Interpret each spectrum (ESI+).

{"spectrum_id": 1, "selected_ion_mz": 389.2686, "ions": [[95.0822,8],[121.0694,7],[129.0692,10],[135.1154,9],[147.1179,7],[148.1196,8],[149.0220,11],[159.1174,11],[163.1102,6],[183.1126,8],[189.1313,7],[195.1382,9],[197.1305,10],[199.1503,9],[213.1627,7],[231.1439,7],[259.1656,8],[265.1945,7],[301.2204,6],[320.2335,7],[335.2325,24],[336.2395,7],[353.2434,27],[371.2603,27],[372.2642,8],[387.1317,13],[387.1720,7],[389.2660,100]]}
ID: Ion formula C24H37O4+; adduct and structure open. RT = 327 s

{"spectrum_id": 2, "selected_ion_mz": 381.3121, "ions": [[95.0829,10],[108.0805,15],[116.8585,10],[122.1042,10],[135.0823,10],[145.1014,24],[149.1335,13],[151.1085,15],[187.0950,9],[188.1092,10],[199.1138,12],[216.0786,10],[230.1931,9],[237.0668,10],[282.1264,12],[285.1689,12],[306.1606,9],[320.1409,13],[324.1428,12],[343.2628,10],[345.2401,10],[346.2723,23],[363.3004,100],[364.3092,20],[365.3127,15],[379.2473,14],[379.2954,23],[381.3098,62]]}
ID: C22H41N2O3+; most likely C22H40N2O3 as [M+H]+. No structure assigned. A better scan would help confirm this. RT = 319 s.
Fragment ions: 381.3098 = C22H41N2O3+ precursor; 363.3004 = C22H39N2O2+ (H2O lost); 346.2723 = C22H36NO2+ (H2O + NH3 lost); 199.1138 = C14H15O+; 151.1085 = C5H15N2O3+; 149.1335 = C11H17+; 145.1014 = C11H13+; 108.0805 = C7H10N+

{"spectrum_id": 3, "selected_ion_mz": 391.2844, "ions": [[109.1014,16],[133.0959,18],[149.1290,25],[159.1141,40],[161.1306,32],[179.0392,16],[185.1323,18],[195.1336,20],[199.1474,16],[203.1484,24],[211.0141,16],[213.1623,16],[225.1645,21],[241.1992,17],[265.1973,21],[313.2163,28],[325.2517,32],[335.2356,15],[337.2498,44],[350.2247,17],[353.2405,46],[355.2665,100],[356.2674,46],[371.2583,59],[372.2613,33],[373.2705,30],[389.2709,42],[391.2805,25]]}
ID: Ion formula C24H39O4+; adduct and structure open. RT = 322 s

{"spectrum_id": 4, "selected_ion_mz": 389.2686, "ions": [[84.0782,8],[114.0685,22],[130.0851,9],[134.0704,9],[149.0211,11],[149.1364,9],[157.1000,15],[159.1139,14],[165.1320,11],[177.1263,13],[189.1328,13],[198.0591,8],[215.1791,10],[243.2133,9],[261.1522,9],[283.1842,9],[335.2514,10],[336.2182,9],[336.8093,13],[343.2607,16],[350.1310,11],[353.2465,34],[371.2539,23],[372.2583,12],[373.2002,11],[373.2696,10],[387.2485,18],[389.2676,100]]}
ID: Best ion formula, uncertain: C24H37O4+. RT = 327 s

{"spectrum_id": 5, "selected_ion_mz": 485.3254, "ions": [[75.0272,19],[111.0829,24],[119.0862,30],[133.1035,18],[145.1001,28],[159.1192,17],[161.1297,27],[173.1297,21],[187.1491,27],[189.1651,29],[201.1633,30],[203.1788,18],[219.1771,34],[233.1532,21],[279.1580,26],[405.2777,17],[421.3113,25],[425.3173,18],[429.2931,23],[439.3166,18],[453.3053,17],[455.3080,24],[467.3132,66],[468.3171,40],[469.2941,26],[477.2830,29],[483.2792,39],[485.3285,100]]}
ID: Best ion formula, uncertain: C30H45O5+. RT = 313 s

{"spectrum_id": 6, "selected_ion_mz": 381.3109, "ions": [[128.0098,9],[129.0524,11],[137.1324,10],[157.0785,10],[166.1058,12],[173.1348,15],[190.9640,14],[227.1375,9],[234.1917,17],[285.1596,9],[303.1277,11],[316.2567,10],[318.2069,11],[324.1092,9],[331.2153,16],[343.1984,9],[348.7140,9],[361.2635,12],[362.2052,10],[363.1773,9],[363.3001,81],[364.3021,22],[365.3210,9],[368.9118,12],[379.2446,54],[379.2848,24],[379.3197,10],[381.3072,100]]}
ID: Best ion formula, uncertain: C22H41N2O3+. RT = 322 s

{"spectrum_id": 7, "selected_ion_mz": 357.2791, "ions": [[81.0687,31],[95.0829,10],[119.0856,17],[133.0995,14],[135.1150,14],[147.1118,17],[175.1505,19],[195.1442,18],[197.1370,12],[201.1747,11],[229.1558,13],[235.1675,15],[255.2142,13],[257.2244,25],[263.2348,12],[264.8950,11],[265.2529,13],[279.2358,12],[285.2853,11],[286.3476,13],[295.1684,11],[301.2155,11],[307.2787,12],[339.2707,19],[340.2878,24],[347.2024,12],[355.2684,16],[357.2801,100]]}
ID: Best ion formula, uncertain: C24H37O2+. RT = 330 s

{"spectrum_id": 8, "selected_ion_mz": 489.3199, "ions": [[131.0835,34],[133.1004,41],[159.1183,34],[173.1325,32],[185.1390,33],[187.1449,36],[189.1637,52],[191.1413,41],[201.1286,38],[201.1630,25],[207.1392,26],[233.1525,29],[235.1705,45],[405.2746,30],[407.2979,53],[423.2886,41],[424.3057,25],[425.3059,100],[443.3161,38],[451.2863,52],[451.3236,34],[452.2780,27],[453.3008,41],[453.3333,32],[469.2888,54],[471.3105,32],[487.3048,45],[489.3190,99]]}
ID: Best ion formula, uncertain: C29H45O6+. RT = 329 s.
Fragment ions: 489.3190 = C29H45O6+ precursor; 471.3105 = C29H43O5+ (H2O lost); 453.3008 = C29H41O4+ (2 H2O lost); 443.3161 = C28H43O4+ (CH2O2 lost); 425.3059 = C28H41O3+ (CH2O2 + H2O lost); 423.2886 = C28H39O3+ (CH6O3 lost); 407.2979 = C28H39O2+ (CH6O4 lost); 405.2746 = C28H37O2+ (CH8O4 lost); 235.1705 = C15H23O2+; 233.1525 = C15H21O2+; 207.1392 = C13H19O2+; 201.1630 = C15H21+; 201.1286 = C14H17O+; 191.1413 = C13H19O+; 189.1637 = C14H21+; 173.1325 = C13H17+; 159.1183 = C12H15+; 133.1004 = C10H13+

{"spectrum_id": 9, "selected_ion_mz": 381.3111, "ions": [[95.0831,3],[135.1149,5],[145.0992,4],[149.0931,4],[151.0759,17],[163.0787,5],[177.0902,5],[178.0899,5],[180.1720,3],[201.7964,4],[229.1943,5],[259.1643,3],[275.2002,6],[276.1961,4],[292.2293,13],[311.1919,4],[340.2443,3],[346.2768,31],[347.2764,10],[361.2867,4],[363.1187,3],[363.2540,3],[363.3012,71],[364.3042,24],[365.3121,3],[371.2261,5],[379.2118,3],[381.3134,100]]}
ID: Best ion formula, uncertain: C22H41N2O3+. RT = 327 s.
Fragment ions: 381.3134 = C22H41N2O3+ precursor; 363.3012 = C22H39N2O2+ (H2O lost); 346.2768 = C22H36NO2+ (H2O + NH3 lost); 292.2293 = C18H30NO2+ (C4H11NO lost); 177.0902 = C11H13O2+; 151.0759 = C9H11O2+; 149.0931 = C5H13N2O3+

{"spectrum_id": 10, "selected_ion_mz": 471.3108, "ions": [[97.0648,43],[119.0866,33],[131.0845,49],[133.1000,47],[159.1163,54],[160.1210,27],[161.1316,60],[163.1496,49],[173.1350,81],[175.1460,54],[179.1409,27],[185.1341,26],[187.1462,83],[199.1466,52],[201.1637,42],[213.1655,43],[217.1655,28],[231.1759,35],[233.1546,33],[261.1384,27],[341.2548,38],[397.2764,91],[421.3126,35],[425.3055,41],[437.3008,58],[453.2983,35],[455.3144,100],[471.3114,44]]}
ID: Best ion formula, uncertain: C29H43O5+. RT = 318 s.
Fragment ions: 453.2983 = C29H41O4+ (H2O lost); 425.3055 = C28H41O3+ (CH2O2 lost); 397.2764 = C26H37O3+ (C3H6O2 lost); 233.1546 = C15H21O2+; 231.1759 = C16H23O+; 213.1655 = C16H21+; 201.1637 = C15H21+; 199.1466 = C15H19+; 187.1462 = C14H19+; 185.1341 = C14H17+; 163.1496 = C12H19+; 161.1316 = C12H17+; 159.1163 = C12H15+; 133.1000 = C10H13+; 131.0845 = C10H11+; 119.0866 = C9H11+; 97.0648 = C6H9O+

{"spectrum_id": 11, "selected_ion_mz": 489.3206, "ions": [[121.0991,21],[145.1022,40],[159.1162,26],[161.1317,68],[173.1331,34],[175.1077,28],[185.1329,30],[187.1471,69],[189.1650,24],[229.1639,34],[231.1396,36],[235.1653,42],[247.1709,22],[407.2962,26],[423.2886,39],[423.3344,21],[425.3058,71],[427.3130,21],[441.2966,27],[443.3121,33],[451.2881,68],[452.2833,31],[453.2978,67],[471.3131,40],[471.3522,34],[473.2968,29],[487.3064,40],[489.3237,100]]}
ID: Tentatively CC1(C)CCC2(C(=O)O)CCC3=C(CCC4C3(C)CCC3C4(C)CC(O)C(O)C3(C)C(=O)O)C2C1 (C29H44O6, [M+H]+). RT = 328 s.
Fragment ions: 489.3237 = C29H45O6+ precursor; 471.3131 = C29H43O5+ (H2O lost); 453.2978 = C29H41O4+ (2 H2O lost); 443.3121 = C28H43O4+ (CH2O2 lost); 441.2966 = C28H41O4+ (CH4O2 lost); 425.3058 = C28H41O3+ (CH2O2 + H2O lost); 423.2886 = C28H39O3+ (CH6O3 lost); 407.2962 = C28H39O2+ (CH6O4 lost); 247.1709 = C16H23O2+; 231.1396 = C15H19O2+; 189.1650 = C14H21+; 187.1471 = C14H19+; 185.1329 = C14H17+; 173.1331 = C13H17+; 161.1317 = C12H17+; 159.1162 = C12H15+; 145.1022 = C11H13+
Possible structures for C29H44O6 [M+H]+ (probability): CC1(C)CCC2(C(=O)O)CCC3=C(CCC4C3(C)CCC3C4(C)CC(O)C(O)C3(C)C(=O)O)C2C1: 0.52; CC1CC(O)C2(C(=O)O)CCC3(C)C(=CCC4C56COC(O)(OC5)C(C)(C)C6CCC43C)C2C1C: 0.04; none of these: 0.44

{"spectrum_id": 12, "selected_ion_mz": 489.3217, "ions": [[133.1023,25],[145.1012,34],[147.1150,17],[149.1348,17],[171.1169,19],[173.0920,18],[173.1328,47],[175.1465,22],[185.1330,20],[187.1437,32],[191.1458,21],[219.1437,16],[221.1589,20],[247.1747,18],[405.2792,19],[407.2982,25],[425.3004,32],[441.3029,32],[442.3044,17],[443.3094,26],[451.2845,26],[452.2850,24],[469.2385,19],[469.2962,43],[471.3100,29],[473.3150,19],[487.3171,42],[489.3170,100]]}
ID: Best ion formula, uncertain: C29H45O6+. RT = 330 s

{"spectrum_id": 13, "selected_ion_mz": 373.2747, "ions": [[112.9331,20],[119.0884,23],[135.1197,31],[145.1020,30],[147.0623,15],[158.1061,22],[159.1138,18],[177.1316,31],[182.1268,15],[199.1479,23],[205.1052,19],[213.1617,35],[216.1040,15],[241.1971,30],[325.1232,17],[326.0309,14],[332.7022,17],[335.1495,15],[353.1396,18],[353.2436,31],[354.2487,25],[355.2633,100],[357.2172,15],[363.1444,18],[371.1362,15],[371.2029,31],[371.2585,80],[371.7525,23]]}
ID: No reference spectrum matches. Ranked ion formulas (unconfirmed): C24H37O3+ (score 0.89, explains 43%). Under C24H37O3+: fragment formulas: 355.2633 C24H35O2+, 241.1971 C18H25+, 213.1617 C16H21+, 199.1479 C15H19+, 145.1020 C11H13+. Losses from the precursor: H2O to 355.2633. RT = 323 s

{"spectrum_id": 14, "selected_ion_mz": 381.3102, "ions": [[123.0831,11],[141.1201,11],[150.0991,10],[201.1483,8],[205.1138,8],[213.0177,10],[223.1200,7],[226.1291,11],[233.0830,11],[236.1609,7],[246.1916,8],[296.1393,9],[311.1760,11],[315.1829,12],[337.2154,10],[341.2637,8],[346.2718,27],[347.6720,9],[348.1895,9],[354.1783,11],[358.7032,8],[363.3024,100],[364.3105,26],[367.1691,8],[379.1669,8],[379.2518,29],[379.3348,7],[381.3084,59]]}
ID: Best ion formula, uncertain: C22H41N2O3+. RT = 320 s.
Fragment ions: 381.3084 = C22H41N2O3+ precursor; 363.3024 = C22H39N2O2+ (H2O lost); 346.2718 = C22H36NO2+ (H2O + NH3 lost); 201.1483 = C11H21O3+

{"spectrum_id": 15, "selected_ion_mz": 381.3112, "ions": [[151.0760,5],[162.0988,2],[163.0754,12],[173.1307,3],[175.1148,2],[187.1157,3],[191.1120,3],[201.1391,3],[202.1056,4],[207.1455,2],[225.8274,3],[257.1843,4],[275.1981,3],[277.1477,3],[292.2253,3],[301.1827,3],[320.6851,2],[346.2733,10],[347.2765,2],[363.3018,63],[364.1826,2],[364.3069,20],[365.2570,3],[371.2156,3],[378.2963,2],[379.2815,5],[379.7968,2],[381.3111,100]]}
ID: Best ion formula, uncertain: C22H41N2O3+. A better scan would help confirm this. RT = 325 s.
Fragment ions: 381.3111 = C22H41N2O3+ precursor; 363.3018 = C22H39N2O2+ (H2O lost); 346.2733 = C22H36NO2+ (H2O + NH3 lost); 292.2253 = C18H30NO2+ (C4H11NO lost); 257.1843 = C13H25N2O3+; 201.1391 = C13H17N2+; 173.1307 = C13H17+; 163.0754 = C10H11O2+; 151.0760 = C9H11O2+

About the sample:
Organism or sample type: Mus musculus
Mass spectrometer: maXis
Preparation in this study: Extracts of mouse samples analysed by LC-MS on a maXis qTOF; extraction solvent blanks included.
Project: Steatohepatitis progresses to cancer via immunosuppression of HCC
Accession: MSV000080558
